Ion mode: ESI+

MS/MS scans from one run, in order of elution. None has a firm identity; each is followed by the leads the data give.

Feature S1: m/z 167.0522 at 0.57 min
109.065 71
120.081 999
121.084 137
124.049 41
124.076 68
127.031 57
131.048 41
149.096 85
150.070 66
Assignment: Small ions: 109.065 C7H9O+. No formula scored well. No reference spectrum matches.

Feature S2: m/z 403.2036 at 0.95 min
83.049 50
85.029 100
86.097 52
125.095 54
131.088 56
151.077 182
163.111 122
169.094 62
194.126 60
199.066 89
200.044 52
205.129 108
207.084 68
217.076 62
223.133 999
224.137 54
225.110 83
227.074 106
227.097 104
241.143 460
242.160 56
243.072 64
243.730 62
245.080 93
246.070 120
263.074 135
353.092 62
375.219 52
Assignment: Small ions: 86.097 C5H12N+, 85.029 C4H5O2+. No formula scored well. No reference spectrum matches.

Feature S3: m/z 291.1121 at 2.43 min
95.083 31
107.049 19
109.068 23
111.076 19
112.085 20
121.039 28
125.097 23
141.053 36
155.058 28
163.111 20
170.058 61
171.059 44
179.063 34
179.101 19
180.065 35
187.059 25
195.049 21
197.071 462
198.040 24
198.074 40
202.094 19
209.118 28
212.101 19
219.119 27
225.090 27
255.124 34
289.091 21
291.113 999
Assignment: Ion C18H15N2O2+, likely [M+H]+ of C18H14N2O2; structure open. This scan alone may not settle the call. Estimated probability 0.88.
Annotated peaks: 107.049 = C7H7O+; 121.039 = C6H5N2O+; 197.071 = C12H9N2O+; 225.090 = C15H13O2+; 291.113 = precursor
Structure candidates for C18H14N2O2 [M+H]+, most likely first: Oc1ccc(Cc2nccc3c2[nH]c2ccc(O)cc23)cc1 (in silico): 0.07; Oc1ccc(Cc2nc3cc(O)ccc3c3cc[nH]c23)cc1 (in silico): 0.05; none of these: 0.88

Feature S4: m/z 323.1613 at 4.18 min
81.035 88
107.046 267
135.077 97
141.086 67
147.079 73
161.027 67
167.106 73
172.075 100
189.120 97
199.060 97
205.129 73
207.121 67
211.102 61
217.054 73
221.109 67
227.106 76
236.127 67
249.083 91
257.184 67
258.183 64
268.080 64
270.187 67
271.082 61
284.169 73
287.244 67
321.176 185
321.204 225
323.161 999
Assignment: No formula scored well. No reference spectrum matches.

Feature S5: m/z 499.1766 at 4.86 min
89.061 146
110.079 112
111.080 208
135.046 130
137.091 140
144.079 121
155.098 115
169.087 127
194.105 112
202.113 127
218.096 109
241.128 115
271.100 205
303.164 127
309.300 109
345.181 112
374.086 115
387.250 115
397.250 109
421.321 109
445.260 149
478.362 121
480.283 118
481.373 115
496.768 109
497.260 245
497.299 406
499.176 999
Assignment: Ion formula probably C30H27O7+. This scan alone may not settle the call. Much of the strong signal is not assigned to this ion.

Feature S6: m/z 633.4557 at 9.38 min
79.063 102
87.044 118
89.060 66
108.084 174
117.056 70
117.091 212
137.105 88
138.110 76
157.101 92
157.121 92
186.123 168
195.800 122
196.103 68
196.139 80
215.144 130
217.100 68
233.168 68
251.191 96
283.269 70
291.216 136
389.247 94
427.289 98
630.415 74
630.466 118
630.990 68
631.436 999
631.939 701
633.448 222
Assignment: Small ions: 157.101 C12H13+, 117.091 C6H13O2+, 89.060 C4H9O2+, 87.044 C4H7O2+. No formula scored well. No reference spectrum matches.

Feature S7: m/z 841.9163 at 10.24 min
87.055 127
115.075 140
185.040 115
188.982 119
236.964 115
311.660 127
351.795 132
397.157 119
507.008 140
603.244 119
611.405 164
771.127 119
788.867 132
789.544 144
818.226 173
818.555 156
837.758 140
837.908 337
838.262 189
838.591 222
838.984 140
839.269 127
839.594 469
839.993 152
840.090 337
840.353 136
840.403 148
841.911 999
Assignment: Small ions: 115.075 C6H11O2+, 87.055 C3H7N2O+. No formula scored well. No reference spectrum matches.
